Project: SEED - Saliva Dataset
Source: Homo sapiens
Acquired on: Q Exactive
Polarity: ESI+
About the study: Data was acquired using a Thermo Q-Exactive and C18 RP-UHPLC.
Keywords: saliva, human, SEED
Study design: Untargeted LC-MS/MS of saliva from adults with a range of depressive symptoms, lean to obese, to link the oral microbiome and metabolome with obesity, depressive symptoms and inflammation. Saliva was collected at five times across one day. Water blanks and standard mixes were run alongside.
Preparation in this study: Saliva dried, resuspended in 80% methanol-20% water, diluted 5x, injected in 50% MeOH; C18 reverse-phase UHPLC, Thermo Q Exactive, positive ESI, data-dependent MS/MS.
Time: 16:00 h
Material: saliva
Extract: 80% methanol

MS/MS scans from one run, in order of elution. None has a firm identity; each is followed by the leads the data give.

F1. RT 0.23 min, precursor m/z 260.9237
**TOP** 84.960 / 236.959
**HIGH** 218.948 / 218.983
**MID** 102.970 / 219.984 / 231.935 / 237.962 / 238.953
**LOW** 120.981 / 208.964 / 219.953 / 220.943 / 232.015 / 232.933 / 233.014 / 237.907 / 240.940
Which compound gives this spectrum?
Likely inorganic or metal-containing ion. (p = 0.80)

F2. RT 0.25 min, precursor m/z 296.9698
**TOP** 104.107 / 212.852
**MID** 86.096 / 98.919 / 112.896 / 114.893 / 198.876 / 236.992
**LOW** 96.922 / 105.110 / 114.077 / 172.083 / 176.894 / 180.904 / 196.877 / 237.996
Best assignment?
Small ions: 86.096 C5H12N+. Commonly read as 86.096 (leucine or isoleucine immonium), though other structures fit.

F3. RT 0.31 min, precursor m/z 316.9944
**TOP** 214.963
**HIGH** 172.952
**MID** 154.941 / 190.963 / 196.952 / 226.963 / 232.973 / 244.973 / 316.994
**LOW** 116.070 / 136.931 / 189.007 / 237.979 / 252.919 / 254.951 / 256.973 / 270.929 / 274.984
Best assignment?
Likely inorganic or metal-containing ion. (p = 0.80)

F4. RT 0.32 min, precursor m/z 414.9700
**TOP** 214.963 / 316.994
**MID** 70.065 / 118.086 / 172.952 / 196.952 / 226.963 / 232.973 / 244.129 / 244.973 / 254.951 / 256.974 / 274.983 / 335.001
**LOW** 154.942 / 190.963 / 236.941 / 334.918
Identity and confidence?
Likely inorganic or metal-containing ion. (p = 0.80)

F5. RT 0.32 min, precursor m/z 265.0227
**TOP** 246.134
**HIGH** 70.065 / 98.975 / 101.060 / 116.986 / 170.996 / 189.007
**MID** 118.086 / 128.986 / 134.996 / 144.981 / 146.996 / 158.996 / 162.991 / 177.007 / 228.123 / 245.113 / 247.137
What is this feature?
Probably not a sample metabolite as such: calcium adduct ion, CaC7H13O8+. A better scan would help confirm this. (p = 0.90)

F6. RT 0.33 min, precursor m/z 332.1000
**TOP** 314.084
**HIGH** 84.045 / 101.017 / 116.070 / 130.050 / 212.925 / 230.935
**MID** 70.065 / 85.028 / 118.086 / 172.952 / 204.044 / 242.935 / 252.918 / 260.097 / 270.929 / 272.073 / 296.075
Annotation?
Small ions: 130.050 C5H8NO3+, 118.086 C5H12NO2+, 116.070 C5H10NO2+, 85.028 C4H5O2+, 84.045 C4H6NO+, 70.065 C4H8N+. Commonly read as 84.045 (glutamate or glutamine fragment), 70.065 (proline immonium), though other structures fit.

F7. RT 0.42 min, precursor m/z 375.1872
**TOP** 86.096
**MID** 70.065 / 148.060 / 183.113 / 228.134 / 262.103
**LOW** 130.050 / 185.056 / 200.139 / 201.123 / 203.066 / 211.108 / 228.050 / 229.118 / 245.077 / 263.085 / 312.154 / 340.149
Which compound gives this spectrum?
Ion C15H27N4O7+, likely [M+H]+ of C15H26N4O7; structure open. (p = 0.99).
Annotated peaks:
  m/z 70.065 C4H8N+
  m/z 86.096 C5H12N+
  m/z 148.060 C5H10NO4+
  m/z 183.113 C9H15N2O2+
  m/z 185.056 C7H9N2O4+
  m/z 200.139 C9H18N3O2+
  m/z 201.123 C9H17N2O3+
  m/z 203.066 C7H11N2O5+
  m/z 211.108 C10H15N2O3+
  m/z 228.050 C9H10NO6+
  m/z 228.134 C10H18N3O3+
  m/z 229.118 C10H17N2O4+
  m/z 245.077 C9H13N2O6+
  m/z 262.103 C9H16N3O6+
  m/z 312.154 C14H22N3O5+ (loss of CH5NO2)
Candidates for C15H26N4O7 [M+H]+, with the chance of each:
  Leu-Asn-Glu, CC(C)CC(N)C(=O)NC(CC(N)=O)C(=O)NC(CCC(=O)O)C(=O)O: 0.27
  Ile-Asn-Glu, CCC(C)C(N)C(=O)NC(CC(N)=O)C(=O)NC(CCC(=O)O)C(=O)O: 0.06
  something else: 0.67

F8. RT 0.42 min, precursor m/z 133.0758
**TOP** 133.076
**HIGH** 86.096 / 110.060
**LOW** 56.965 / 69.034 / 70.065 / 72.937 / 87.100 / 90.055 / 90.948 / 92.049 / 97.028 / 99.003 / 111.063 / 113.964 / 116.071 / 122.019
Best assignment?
Tentative composition C8H9N2+. May be an in-source fragment.

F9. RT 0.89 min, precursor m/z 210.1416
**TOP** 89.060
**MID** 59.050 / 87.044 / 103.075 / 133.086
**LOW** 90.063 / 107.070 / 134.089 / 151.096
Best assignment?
Ion C9H21O5+, likely [M+H]+ of C9H20O5; structure open. The selected precursor is its M+1 isotope peak. (p = 0.93)

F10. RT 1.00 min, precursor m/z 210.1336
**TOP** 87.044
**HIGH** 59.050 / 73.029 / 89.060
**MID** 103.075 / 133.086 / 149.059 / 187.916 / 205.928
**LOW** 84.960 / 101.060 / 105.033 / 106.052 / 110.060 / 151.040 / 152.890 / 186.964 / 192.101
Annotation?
Tentative composition C8H20NO5+. (p = 0.81).
Annotated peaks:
  m/z 59.050 C3H7O+
  m/z 73.029 C3H5O2+
  m/z 87.044 C4H7O2+
  m/z 89.060 C4H9O2+
  m/z 101.060 C5H9O2+
  m/z 103.075 C5H11O2+
  m/z 105.033 C7H5O+
  m/z 110.060 C6H8NO+
  m/z 133.086 C6H13O3+ (loss of C2H7NO2)

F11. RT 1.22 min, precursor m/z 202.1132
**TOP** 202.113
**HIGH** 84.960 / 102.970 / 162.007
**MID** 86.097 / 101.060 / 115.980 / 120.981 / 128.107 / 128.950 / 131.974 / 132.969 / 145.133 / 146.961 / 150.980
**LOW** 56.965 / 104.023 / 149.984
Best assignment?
Small ions: 128.107 C7H14NO+.

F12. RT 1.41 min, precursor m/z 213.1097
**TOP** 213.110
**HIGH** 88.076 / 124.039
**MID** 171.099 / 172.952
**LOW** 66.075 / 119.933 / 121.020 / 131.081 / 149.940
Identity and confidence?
Mass differences fit C2H2O to 171.099. Small ions: 88.076 C4H10NO+.

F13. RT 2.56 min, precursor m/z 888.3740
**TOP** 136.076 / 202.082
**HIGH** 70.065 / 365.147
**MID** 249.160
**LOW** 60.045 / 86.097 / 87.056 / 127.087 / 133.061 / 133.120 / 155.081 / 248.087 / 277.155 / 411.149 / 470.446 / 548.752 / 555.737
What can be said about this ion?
Ion C39H54N9O15+, likely [M+H]+ of C39H53N9O15; structure open. (p = 0.77).
Annotated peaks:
  m/z 60.045 C2H6NO+
  m/z 70.065 C4H8N+
  m/z 86.097 C5H12N+
  m/z 87.056 C3H7N2O+
  m/z 127.087 C6H11N2O+
  m/z 133.061 C4H9N2O3+
  m/z 136.076 C8H10NO+
  m/z 155.081 C7H11N2O2+
  m/z 202.082 C7H12N3O4+
  m/z 248.087 C8H14N3O6+
  m/z 249.160 C14H21N2O2+
  m/z 277.155 C15H21N2O3+

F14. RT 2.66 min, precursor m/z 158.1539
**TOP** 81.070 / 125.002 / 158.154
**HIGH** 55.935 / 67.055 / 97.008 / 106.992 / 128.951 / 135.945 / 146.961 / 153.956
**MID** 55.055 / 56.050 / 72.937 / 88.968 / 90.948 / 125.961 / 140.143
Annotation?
Ion formula C9H20NO+; adduct and structure open. A better scan would help confirm this. Much of the strong signal is not assigned to this ion.

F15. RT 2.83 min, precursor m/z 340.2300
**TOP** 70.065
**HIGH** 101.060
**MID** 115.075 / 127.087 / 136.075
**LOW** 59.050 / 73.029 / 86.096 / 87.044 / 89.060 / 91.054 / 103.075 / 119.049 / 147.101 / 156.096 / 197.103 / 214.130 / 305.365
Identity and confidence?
Small ions: 127.087 C6H11N2O+, 101.060 C5H9O2+, 89.060 C4H9O2+, 70.065 C4H8N+. Commonly read as 70.065 (proline immonium), though other structures fit. Ranked ion formulas (unconfirmed): C19H34NO2S+ (74% of fragment height).
